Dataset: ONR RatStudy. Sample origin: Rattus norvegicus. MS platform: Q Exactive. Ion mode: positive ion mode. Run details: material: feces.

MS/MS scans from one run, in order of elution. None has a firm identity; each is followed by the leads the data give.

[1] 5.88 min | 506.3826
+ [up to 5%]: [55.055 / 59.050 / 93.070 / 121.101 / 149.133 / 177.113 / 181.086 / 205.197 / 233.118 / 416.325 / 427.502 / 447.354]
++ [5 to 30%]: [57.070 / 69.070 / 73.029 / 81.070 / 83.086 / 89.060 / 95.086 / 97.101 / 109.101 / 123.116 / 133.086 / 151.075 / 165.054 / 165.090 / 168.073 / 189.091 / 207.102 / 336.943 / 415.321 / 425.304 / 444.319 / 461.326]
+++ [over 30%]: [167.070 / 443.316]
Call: Best ion formula, uncertain: C30H52NO5+. Estimated probability 0.78.
Peaks:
m/z 461.326 C28H45O5+ loss of C2H7N
m/z 443.316 C28H43O4+ loss of C2H9NO
m/z 425.304 C28H41O3+ loss of C2H11NO2
m/z 415.321 C27H43O3+ loss of C3H9NO2
m/z 233.118 C14H17O3+
m/z 207.102 C12H15O3+
m/z 205.197 C15H25+
m/z 189.091 C12H13O2+
m/z 181.086 C10H13O3+
m/z 167.070 C9H11O3+
m/z 165.090 C10H13O2+
m/z 165.054 C9H9O3+
m/z 151.075 C9H11O2+
m/z 149.133 C11H17+
m/z 123.116 C9H15+
m/z 109.101 C8H13+
m/z 97.101 C7H13+
m/z 95.086 C7H11+
m/z 93.070 C7H9+
m/z 83.086 C6H11+
m/z 81.070 C6H9+
m/z 73.029 C3H5O2+
m/z 69.070 C5H9+
m/z 59.050 C3H7O+
m/z 57.070 C4H9+
m/z 55.055 C4H7+

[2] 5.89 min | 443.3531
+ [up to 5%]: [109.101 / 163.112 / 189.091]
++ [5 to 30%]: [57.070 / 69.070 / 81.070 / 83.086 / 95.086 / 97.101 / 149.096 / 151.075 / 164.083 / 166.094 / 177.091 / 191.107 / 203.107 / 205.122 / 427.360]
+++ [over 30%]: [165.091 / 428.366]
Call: Best ion formula, uncertain: C29H47O3+. Class: Prenol lipids. Estimated probability 0.80.
Peaks:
m/z 205.122 C13H17O2+
m/z 203.107 C13H15O2+
m/z 191.107 C12H15O2+
m/z 189.091 C12H13O2+
m/z 177.091 C11H13O2+
m/z 165.091 C10H13O2+
m/z 163.112 C11H15O+
m/z 151.075 C9H11O2+
m/z 149.096 C10H13O+
m/z 109.101 C8H13+
m/z 97.101 C7H13+
m/z 95.086 C7H11+
m/z 83.086 C6H11+
m/z 81.070 C6H9+
m/z 69.070 C5H9+
m/z 57.070 C4H9+

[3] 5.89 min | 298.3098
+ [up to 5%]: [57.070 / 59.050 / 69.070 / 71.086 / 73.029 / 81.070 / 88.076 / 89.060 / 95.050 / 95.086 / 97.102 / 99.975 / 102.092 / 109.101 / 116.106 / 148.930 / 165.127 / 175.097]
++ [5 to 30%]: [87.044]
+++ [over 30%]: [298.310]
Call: Likely formula C19H39NO ([M+H]+, ion C19H40NO+).

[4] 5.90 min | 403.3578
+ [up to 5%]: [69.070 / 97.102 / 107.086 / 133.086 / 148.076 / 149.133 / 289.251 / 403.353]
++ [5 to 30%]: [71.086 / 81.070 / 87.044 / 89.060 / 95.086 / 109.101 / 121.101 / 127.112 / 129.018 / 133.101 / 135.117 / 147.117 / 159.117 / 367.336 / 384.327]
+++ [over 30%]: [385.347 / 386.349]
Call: Best ion formula, uncertain: C27H47O2+. Estimated probability 0.76.
Candidates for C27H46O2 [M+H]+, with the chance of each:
7alpha-Hydroxycholesterol, CC(C)CCCC(C)C1CCC2C3C(O)C=C4CC(O)CCC4(C)C3CCC12C: 27%
CC(C)CCCC(C)C1CCC2(O)C3CC=C4CC(O)CCC4(C)C3CCC12C: 13%
5Alpha-Cholestan-3Beta-Ol-6-One, CC(C)CCCC(C)C1CCC2C3CC(=O)C4CC(O)CCC4(C)C3CCC12C: 8%
CCCCCCCCC1CCC2C3CC(=O)C4CC(O)CCC4(C)C3CCC12C: 5%
5a-hydroxy-6-ketocholestane, CC(C)CCCC(C)C1CCC2C3CC(=O)C4(O)CCCCC4(C)C3CCC12C: 3%
something else: 44%
Peaks:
m/z 403.353 precursor
m/z 385.347 C27H45O+ loss of H2O
m/z 367.336 C27H43+ loss of 2 H2O
m/z 289.251 C20H33O+
m/z 159.117 C12H15+
m/z 149.133 C11H17+
m/z 147.117 C11H15+
m/z 135.117 C10H15+
m/z 127.112 C8H15O+
m/z 109.101 C8H13+
m/z 107.086 C8H11+
m/z 97.102 C7H13+
m/z 95.086 C7H11+
m/z 87.044 C4H7O2+
m/z 81.070 C6H9+
m/z 71.086 C5H11+
m/z 69.070 C5H9+

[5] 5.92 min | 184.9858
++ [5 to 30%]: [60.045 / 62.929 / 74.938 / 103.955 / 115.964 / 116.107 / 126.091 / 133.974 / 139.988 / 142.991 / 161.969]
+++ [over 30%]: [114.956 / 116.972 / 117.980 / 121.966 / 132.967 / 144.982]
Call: Reads as inorganic or metal-containing ion. Estimated probability 0.80.

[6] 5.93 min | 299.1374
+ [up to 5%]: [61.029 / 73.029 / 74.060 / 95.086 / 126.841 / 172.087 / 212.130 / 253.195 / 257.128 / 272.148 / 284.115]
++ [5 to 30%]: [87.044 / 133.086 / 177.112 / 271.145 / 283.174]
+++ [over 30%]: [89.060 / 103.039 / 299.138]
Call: Likely formula C17H18N2O3 ([M+H]+, ion C17H19N2O3+). This scan alone may not settle the call. Estimated probability 0.80.
Peaks:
m/z 299.138 precursor
m/z 271.145 C16H19N2O2+ loss of CO
m/z 257.128 C15H17N2O2+ loss of C2H2O
m/z 103.039 C4H7O3+
m/z 95.086 C7H11+
m/z 87.044 C4H7O2+
m/z 74.060 C3H8NO+
m/z 73.029 C3H5O2+
m/z 61.029 C2H5O2+

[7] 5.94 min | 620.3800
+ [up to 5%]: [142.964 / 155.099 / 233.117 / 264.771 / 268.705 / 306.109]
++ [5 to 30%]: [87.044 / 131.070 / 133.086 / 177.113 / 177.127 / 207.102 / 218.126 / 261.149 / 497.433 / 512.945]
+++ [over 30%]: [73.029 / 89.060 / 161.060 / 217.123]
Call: Fragments with one fitting formula: 89.060 C4H9O2+, 87.044 C4H7O2+, 73.029 C3H5O2+.

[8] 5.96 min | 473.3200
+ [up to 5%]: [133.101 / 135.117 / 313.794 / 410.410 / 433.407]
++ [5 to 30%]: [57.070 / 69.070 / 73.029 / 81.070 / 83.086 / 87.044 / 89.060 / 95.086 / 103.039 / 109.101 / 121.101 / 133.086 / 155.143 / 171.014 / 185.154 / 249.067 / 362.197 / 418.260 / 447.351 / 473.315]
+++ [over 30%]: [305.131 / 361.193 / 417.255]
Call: Likely formula C29H45O3P ([M+H]+, ion C29H46O3P+). Class: Benzene and substituted derivatives. This scan alone may not settle the call. Estimated probability 0.84.
Candidates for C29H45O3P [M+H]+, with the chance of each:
CC(C)(C)c1ccc(OP(C)(=O)Oc2ccc(C(C)(C)C)cc2C(C)(C)C)c(C(C)(C)C)c1: 20%
bis(2,4-ditert-butylphenyl) methyl phosphite, COP(Oc1ccc(C(C)(C)C)cc1C(C)(C)C)Oc1ccc(C(C)(C)C)cc1C(C)(C)C: 11%
Cc1cc(C(C)(C)C)c(OP(O)Oc2ccc(C(C)(C)C)cc2C(C)(C)C)c(C(C)(C)C)c1: 9%
something else: 60%
Peaks:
m/z 473.315 precursor
m/z 417.255 C25H38O3P+ loss of C4H8
m/z 361.193 C21H30O3P+
m/z 305.131 C17H22O3P+
m/z 249.067 C13H14O3P+
m/z 135.117 C10H15+
m/z 109.101 C8H13+
m/z 95.086 C7H11+
m/z 83.086 C6H11+
m/z 81.070 C6H9+
m/z 69.070 C5H9+
m/z 57.070 C4H9+

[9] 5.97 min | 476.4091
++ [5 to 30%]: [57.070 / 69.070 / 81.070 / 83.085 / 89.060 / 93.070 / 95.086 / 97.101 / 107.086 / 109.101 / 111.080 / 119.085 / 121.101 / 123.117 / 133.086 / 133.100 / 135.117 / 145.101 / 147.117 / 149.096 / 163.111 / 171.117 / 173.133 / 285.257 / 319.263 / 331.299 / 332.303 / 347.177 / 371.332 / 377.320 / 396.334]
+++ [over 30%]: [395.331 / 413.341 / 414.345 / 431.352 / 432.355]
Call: Best ion formula, uncertain: C30H54NO3+. Estimated probability 0.88.
Peaks:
m/z 431.352 C28H47O3+ loss of C2H7N
m/z 413.341 C28H45O2+ loss of C2H9NO
m/z 395.331 C28H43O+ loss of C2H11NO2
m/z 377.320 C28H41+ loss of C2H13NO3
m/z 371.332 C26H43O+
m/z 331.299 C23H39O+
m/z 319.263 C21H35O2+
m/z 285.257 C21H33+
m/z 173.133 C13H17+
m/z 171.117 C13H15+
m/z 163.111 C11H15O+
m/z 149.096 C10H13O+
m/z 147.117 C11H15+
m/z 145.101 C11H13+
m/z 135.117 C10H15+
m/z 123.117 C9H15+
m/z 119.085 C9H11+
m/z 111.080 C7H11O+
m/z 109.101 C8H13+
m/z 107.086 C8H11+
m/z 97.101 C7H13+
m/z 95.086 C7H11+
m/z 93.070 C7H9+
m/z 83.085 C6H11+
m/z 81.070 C6H9+
m/z 69.070 C5H9+
m/z 57.070 C4H9+

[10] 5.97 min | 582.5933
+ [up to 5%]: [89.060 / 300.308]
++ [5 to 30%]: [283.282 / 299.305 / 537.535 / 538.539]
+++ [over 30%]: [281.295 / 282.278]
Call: Best ion formula, uncertain: C36H76N3O2+. Estimated probability 0.58.
Candidates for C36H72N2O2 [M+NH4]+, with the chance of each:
N-[2-(hexadecanoylamino)ethyl]octadecanamide, CCCCCCCCCCCCCCCCCC(=O)NCCNC(=O)CCCCCCCCCCCCCCC: 16%
something else: 84%
Peaks:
m/z 537.535 C34H69N2O2+ loss of C2H7N
m/z 299.305 C18H39N2O+
m/z 282.278 C18H36NO+
m/z 281.295 C18H37N2+

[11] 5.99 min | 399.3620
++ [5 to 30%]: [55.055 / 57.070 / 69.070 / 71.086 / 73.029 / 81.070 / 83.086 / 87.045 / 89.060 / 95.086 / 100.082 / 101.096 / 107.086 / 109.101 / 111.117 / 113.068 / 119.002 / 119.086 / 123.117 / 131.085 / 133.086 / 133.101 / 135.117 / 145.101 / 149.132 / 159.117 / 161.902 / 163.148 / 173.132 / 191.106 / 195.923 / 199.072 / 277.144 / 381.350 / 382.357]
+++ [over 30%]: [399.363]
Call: Likely formula C28H46O ([M+H]+, ion C28H47O+). Class: Steroids and steroid derivatives. Estimated probability 0.87.
Candidates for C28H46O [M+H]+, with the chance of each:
CC(C)CCCC(C)C1CCC2C3C(O)C4CC45C=CCCC5(C)C3CCC12C: 9%
CC(CCCC(C)(C)C)C1CCC2C3=CC=C4CC(O)CCC4(C)C3CCC21C: 8%
ergosta-5,7-dien-3betabeta-ol, CC(C)C(C)CCC(C)C1CCC2C3=CC=C4CC(O)CCC4(C)C3CCC21C: 5%
CC(C)CCCC(C)C1CCC2C3=CCC4(C)CC(=O)CCC4(C)C3CCC21C: 4%
4alpha-methyl-5alpha-cholest-7-en-3-one, CC(C)CCCC(C)C1CCC2C3=CCC4C(C)C(=O)CCC4(C)C3CCC21C: 4%
something else: 70%
Peaks:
m/z 399.363 precursor
m/z 381.350 C28H45+ loss of H2O
m/z 173.132 C13H17+
m/z 163.148 C12H19+
m/z 159.117 C12H15+
m/z 149.132 C11H17+
m/z 145.101 C11H13+
m/z 135.117 C10H15+
m/z 131.085 C10H11+
m/z 123.117 C9H15+
m/z 119.086 C9H11+
m/z 111.117 C8H15+
m/z 109.101 C8H13+
m/z 107.086 C8H11+
m/z 101.096 C6H13O+
m/z 95.086 C7H11+
m/z 83.086 C6H11+
m/z 81.070 C6H9+
m/z 71.086 C5H11+
m/z 69.070 C5H9+
m/z 57.070 C4H9+
m/z 55.055 C4H7+

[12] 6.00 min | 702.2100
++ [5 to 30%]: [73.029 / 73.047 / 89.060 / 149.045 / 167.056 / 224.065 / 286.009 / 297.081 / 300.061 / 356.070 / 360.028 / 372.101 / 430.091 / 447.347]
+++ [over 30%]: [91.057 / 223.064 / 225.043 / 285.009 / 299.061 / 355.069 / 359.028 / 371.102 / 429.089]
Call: Reads as siloxane background ion. Estimated probability 0.95.

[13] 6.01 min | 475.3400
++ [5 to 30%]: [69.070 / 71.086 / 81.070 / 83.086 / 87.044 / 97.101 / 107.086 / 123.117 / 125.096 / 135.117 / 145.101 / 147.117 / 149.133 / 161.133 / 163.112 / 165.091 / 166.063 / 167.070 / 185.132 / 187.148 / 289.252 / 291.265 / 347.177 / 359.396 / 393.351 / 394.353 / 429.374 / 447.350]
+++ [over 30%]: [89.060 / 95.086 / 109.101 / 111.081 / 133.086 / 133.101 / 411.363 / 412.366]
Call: Fragments with one fitting formula: 161.133 C12H17+, 149.133 C11H17+, 147.117 C11H15+, 145.101 C11H13+, 135.117 C10H15+, 123.117 C9H15+, 109.101 C8H13+, 107.086 C8H11+, 97.101 C7H13+, 95.086 C7H11+, 89.060 C4H9O2+, 87.044 C4H7O2+, 83.086 C6H11+, 81.070 C6H9+, 71.086 C5H11+, 69.070 C5H9+.

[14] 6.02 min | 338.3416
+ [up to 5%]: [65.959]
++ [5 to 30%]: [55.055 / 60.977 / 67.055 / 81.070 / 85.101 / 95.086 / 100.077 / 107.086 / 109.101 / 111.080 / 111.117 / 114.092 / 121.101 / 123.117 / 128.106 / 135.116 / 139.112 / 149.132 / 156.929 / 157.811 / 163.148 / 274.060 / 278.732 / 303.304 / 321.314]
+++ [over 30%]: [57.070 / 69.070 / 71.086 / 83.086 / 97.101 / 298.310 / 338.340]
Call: A weak lead: FA 22:1 amide, C22H43NO, [M+H]+. Estimated probability 0.55.
Peaks:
m/z 338.340 precursor
m/z 321.314 C22H41O+ loss of NH3
m/z 303.304 C22H39+ loss of H2O + NH3
m/z 298.310 C19H40NO+ loss of C3H4
m/z 163.148 C12H19+
m/z 149.132 C11H17+
m/z 139.112 C9H15O+
m/z 135.116 C10H15+
m/z 128.106 C7H14NO+
m/z 123.117 C9H15+
m/z 114.092 C6H12NO+
m/z 111.117 C8H15+
m/z 111.080 C7H11O+
m/z 109.101 C8H13+
m/z 107.086 C8H11+
m/z 100.077 C5H10NO+
m/z 97.101 C7H13+
m/z 95.086 C7H11+
m/z 85.101 C6H13+
m/z 83.086 C6H11+
m/z 81.070 C6H9+
m/z 71.086 C5H11+
m/z 69.070 C5H9+
m/z 67.055 C5H7+
m/z 57.070 C4H9+
m/z 55.055 C4H7+

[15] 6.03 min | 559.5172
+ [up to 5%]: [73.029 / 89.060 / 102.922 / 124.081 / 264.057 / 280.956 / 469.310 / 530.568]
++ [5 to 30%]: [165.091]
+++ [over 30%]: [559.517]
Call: Best ion formula, uncertain: C34H68N2NaO2+. This ion alone may not settle the call. Estimated probability 0.71.
Peaks:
m/z 559.517 precursor
m/z 165.091 C10H13O2+
m/z 73.029 C3H5O2+
